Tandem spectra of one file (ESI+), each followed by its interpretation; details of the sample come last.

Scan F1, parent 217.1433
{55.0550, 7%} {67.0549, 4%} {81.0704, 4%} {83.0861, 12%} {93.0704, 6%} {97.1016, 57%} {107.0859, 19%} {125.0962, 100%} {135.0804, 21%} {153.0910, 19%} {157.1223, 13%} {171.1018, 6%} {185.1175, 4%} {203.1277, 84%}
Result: Precursor loses C2H4O2 to 157.1223. Assigned ions: 203.1277 C10H19O4+, 125.0962 C8H13O+, 97.1016 C7H13+. [M+H]+ of C11H20O4, probably Dimethyl azelate, COC(=O)CCCCCCCC(=O)OC. Likely class: Fatty Acyls. (p = 0.71). RT 8.7 min.
Structure candidates for C11H20O4 [M+H]+, most likely first: Dimethyl azelate, COC(=O)CCCCCCCC(=O)OC 71%; 10-Methoxy-10-oxodecanoic acid, COC(=O)CCCCCCCCC(=O)O 4%; none of these 25%

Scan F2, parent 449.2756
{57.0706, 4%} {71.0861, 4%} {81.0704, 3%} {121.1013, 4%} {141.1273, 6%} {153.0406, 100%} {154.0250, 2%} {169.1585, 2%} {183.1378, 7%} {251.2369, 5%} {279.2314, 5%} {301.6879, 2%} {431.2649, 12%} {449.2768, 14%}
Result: Assigned ions: 431.2649 C23H35N4O4+, 183.1378 C11H19O2+, 153.0406 C5H5N4O2+, 141.1273 C9H17O+. Tentative composition C23H37N4O5+. (p = 0.51). RT 8.8 min.

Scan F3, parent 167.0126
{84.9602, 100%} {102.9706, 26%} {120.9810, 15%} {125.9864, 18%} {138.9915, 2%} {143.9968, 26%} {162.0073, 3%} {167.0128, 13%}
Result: Reads as inorganic or metal-containing ion. (p = 0.80). RT 8.8 min.

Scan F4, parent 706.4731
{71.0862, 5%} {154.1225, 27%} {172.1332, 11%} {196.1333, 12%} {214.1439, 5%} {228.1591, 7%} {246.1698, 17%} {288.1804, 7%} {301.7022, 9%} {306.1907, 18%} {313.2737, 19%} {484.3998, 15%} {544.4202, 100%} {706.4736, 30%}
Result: Fragment formulas: 544.4202 C30H58NO7+, 154.1225 C9H16NO+. Ion C36H68NO12+, likely [M+H]+ of C36H67NO12; structure open. (p = 0.85). RT 8.9 min.

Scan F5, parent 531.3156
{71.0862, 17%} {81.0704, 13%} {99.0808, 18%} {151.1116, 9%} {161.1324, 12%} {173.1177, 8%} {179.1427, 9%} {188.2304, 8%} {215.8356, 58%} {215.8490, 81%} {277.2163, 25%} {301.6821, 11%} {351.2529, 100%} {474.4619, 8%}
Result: Precursor loses C6H12O6 to 351.2529. A weak lead: MGMG 18:3;O, C27H46O10, [M+H]+. A better scan would help confirm this. (p = 0.54). RT 8.9 min.

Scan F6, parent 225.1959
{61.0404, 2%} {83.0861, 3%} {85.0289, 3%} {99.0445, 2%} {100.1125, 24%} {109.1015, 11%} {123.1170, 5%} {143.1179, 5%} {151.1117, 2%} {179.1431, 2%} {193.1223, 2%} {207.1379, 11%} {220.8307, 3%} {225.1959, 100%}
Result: Assigned ions: 123.1170 C9H15+, 109.1015 C8H13+, 100.1125 C6H14N+. Likely Dicyclohexylurea, O=C(NC1CCCCC1)NC1CCCCC1 or a close isomer (C13H24N2O, [M+H]+). (p = 0.74). RT 8.9 min.
Structure candidates for C13H24N2O [M+H]+, most likely first: Dicyclohexylurea, O=C(NC1CCCCC1)NC1CCCCC1 50%; none of these 50%

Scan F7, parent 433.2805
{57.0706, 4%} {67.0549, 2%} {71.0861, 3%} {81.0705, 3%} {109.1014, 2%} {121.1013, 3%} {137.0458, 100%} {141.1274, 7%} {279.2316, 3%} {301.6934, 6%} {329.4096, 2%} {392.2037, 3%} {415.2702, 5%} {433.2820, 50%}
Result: Peaks explained: 415.2702 C23H35N4O3+, 141.1274 C9H17O+, 137.0458 C5H5N4O+. Tentative composition C23H37N4O4+. (p = 0.61). RT 8.9 min.

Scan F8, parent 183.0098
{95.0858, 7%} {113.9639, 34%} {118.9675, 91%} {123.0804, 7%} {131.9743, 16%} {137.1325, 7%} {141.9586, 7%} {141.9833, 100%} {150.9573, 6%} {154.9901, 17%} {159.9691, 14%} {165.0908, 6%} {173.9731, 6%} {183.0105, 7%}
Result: Reads as inorganic or metal-containing ion. (p = 0.80). RT 8.9 min.

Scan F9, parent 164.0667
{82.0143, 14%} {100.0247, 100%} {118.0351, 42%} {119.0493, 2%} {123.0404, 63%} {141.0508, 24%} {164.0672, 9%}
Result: Probably not a sample metabolite as such: magnesium adduct ion, MgC6H10N3O+. (p = 0.56). RT 9.0 min.

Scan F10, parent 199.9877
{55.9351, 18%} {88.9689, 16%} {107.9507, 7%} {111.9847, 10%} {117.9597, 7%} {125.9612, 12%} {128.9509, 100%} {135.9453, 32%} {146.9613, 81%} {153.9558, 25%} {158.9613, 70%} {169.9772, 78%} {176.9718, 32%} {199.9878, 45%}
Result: Reads as inorganic or metal-containing ion. (p = 0.80). RT 9.0 min.

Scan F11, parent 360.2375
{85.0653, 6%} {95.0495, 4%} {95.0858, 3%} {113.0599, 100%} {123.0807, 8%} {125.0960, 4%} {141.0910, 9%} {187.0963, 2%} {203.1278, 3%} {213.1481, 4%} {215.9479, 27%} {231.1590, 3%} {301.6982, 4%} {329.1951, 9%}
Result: Main product ions: 141.0910 C8H13O2+, 123.0807 C8H11O+, 113.0599 C6H9O2+. Ion C18H34NO6+, likely [M+NH4]+ of C18H30O6; structure open. (p = 0.83). RT 9.1 min.

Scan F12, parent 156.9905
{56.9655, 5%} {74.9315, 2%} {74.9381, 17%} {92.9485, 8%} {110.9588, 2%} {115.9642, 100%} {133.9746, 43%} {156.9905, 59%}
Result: Reads as inorganic or metal-containing ion. (p = 0.80). RT 9.1 min.

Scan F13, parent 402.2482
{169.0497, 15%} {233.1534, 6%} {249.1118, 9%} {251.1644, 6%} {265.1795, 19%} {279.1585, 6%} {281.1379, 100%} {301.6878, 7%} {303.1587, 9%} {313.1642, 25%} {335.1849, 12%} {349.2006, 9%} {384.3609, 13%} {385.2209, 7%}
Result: Fragment formulas: 313.1642 C16H25O6+, 265.1795 C16H25O3+, 169.0497 C8H9O4+. Ion C20H36NO7+, likely [M+NH4]+ of C20H32O7; structure open. Much of the strong signal is not assigned to this ion. RT 9.2 min.

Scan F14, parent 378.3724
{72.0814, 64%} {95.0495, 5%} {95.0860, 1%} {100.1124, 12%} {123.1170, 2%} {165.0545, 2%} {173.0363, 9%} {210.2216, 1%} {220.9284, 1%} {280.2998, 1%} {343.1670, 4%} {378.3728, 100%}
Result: Assigned ions: 100.1124 C6H14N+, 95.0495 C6H7O+, 72.0814 C4H10N+. Ion C25H48NO+, likely [M+H]+ of C25H47NO; structure open. (p = 0.71). RT 9.2 min.

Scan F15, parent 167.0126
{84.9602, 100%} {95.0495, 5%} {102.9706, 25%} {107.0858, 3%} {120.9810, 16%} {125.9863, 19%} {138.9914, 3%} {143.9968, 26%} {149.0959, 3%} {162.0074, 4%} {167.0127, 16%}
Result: Reads as inorganic or metal-containing ion. (p = 0.80). RT 9.2 min.

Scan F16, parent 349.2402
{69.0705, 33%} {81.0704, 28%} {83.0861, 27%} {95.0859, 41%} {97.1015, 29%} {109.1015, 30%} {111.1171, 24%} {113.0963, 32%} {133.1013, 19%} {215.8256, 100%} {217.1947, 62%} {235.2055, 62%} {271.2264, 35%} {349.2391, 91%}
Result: By mass alone: 113.0963 C7H13O+, 109.1015 C8H13+, 97.1015 C7H13+, 95.0859 C7H11+, 81.0704 C6H9+. RT 9.2 min.

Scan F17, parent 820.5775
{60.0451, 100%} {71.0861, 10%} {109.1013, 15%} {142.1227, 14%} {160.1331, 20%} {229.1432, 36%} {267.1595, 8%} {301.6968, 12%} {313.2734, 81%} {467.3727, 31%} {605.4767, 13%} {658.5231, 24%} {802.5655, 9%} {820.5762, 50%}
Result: By mass alone: 160.1331 C8H18NO2+, 142.1227 C8H16NO+, 109.1013 C8H13+, 71.0861 C5H11+. RT 9.3 min.

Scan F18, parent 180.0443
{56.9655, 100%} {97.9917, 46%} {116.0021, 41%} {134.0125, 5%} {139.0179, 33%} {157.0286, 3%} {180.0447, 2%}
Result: Probably not a sample metabolite as such: calcium adduct ion, CaC6H10N3O+. (p = 0.94). RT 9.3 min.

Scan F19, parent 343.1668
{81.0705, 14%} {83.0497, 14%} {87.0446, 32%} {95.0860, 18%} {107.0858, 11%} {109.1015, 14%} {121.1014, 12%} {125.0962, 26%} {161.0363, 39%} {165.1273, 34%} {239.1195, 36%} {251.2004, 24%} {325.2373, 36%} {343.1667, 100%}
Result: By mass alone: 165.1273 C11H17O+, 125.0962 C8H13O+, 95.0860 C7H11+, 87.0446 C4H7O2+, 83.0497 C5H7O+. RT 9.3 min.

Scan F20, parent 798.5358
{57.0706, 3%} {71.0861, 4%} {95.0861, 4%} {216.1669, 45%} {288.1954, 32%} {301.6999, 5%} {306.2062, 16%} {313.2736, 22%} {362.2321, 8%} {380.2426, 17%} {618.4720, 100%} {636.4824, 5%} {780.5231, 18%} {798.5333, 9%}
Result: Peaks explained: 313.2736 C19H37O3+, 306.2062 C18H28NO3+, 288.1954 C18H26NO2+. Tentative composition C43H76NO12+. (p = 0.68). RT 9.5 min.

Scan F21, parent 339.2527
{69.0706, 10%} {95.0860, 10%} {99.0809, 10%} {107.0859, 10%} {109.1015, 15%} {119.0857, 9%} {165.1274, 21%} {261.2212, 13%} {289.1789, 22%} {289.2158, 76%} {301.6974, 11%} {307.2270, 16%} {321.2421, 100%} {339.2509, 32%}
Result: Precursor loses H2O to 321.2421, CH4O to 307.2270. Fragment formulas: 321.2421 C20H33O3+, 307.2270 C19H31O3+, 289.2158 C19H29O2+, 261.2212 C18H29O+, 165.1274 C11H17O+, 109.1015 C8H13+. Ion C20H35O4+, likely [M+H]+ of C20H34O4; structure open. (p = 0.85). RT 9.6 min.

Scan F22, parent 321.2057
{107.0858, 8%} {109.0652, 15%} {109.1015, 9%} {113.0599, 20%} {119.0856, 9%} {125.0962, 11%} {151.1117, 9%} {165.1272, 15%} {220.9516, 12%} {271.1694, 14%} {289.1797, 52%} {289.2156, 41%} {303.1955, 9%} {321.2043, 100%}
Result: Precursor loses H2O to 303.1955, CH4O to 289.1797. By mass alone: 151.1117 C10H15O+, 125.0962 C8H13O+, 119.0856 C9H11+, 113.0599 C6H9O2+, 109.0652 C7H9O+. RT 9.6 min.

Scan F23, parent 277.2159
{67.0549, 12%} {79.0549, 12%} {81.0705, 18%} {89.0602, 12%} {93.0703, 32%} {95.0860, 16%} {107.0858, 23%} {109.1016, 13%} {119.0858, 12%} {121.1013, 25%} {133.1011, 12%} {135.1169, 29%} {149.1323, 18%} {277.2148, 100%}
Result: By mass alone: 149.1323 C11H17+, 135.1169 C10H15+, 121.1013 C9H13+, 107.0858 C8H11+, 93.0703 C7H9+. Candidate ion formulas, none certain: C18H29O2+, score 0.91. RT 9.6 min.

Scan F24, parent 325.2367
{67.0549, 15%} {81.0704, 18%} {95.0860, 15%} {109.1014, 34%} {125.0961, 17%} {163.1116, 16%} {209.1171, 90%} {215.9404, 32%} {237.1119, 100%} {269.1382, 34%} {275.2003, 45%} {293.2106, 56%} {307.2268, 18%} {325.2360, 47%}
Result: Precursor loses H2O to 307.2268, CH4O to 293.2106. Fragment formulas: 307.2268 C19H31O3+, 275.2003 C18H27O2+, 209.1171 C12H17O3+, 125.0961 C8H13O+, 109.1014 C8H13+, 81.0704 C6H9+. Ion C19H33O4+, likely [M+H]+ of C19H32O4; structure open. (p = 0.76). RT 9.6 min.

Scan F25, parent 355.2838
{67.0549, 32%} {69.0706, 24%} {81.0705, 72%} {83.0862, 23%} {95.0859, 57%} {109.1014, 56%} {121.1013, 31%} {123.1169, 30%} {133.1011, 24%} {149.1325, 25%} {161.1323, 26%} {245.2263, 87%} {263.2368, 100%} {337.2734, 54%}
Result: Precursor loses H2O to 337.2734. Main product ions: 337.2734 C21H37O3+, 263.2368 C18H31O+, 245.2263 C18H29+, 109.1014 C8H13+, 95.0859 C7H11+, 81.0705 C6H9+. Ion C21H39O4+, likely [M+H]+ of C21H38O4; structure open. (p = 0.96). RT 9.6 min.

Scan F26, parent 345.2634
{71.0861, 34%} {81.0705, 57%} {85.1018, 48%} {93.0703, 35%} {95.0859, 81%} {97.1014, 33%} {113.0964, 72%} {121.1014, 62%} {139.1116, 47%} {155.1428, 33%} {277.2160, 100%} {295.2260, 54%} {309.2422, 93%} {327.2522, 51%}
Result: Precursor loses 2 H2O to 309.2422. Peaks explained: 309.2422 C19H33O3+, 277.2160 C18H29O2+, 113.0964 C7H13O+, 95.0859 C7H11+. A weak lead: FA 18:1;O3 methyl ester, C19H36O5, [M+H]+. (p = 0.52). RT 9.6 min.

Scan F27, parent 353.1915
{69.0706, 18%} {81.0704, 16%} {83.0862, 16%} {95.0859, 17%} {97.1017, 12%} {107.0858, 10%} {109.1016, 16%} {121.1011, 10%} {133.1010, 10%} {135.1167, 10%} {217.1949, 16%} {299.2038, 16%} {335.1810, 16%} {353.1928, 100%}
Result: Precursor loses H2O to 335.1810. By mass alone: 121.1011 C9H13+, 109.1016 C8H13+, 97.1017 C7H13+, 95.0859 C7H11+, 81.0704 C6H9+. RT 9.7 min.

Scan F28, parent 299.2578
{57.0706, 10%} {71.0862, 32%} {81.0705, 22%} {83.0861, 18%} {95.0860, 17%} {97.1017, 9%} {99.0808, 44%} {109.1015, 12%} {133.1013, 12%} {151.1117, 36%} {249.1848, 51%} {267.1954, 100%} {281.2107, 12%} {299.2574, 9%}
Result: Fragments: 151.1117 C10H15O+, 99.0808 C6H11O+, 95.0860 C7H11+, 83.0861 C6H11+, 81.0705 C6H9+, 71.0862 C5H11+. Ion C18H35O3+, likely [M+H]+ of C18H34O3; structure open. (p = 0.77). RT 9.7 min.

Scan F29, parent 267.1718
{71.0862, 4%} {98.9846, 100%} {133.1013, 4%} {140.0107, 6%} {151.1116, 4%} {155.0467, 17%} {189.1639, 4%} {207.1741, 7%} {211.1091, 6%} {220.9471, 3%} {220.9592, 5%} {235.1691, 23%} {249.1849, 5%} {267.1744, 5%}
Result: Tentatively Tributyl phosphate, CCCCOP(=O)(OCCCC)OCCCC (C12H27O4P, [M+H]+). Likely class: Organic phosphoric acids and derivatives. (p = 0.61). RT 9.8 min.
Structure candidates for C12H27O4P [M+H]+, most likely first: Tributyl phosphate, CCCCOP(=O)(OCCCC)OCCCC 61%; Triisobutyl phosphate, CC(C)COP(=O)(OCC(C)C)OCC(C)C 9%; none of these 30%

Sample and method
Source given for the study: Synechococcus and Environmental
Acquired on: Q-Exactive HF
Preparation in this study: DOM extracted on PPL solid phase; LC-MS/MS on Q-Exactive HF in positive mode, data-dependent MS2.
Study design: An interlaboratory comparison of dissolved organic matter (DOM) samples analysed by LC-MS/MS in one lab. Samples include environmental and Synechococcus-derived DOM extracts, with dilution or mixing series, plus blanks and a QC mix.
Method: Q-Exactive HF, positive mode, MS2
Project: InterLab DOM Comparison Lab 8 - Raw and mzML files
